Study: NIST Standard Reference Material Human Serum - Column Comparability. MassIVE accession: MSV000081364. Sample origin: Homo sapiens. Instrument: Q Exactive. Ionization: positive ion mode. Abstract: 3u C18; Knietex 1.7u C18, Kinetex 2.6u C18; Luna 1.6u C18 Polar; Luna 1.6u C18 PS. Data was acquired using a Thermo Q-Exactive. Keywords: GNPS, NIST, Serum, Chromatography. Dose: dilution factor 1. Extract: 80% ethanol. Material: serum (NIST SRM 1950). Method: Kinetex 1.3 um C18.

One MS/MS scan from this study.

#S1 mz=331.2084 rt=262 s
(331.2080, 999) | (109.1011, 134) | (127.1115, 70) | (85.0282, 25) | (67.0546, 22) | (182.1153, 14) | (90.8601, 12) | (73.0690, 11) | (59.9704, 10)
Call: Ion C15H32NaO6+, likely [M+Na]+ of C15H32O6; structure open. Class: Organooxygen compounds. Another ion of the same compound would help confirm this.
Peak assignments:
67.0546 C5H7+
85.0282 C4H5O2+
109.1011 C8H13+
127.1115 C8H15O+
331.2080 precursor
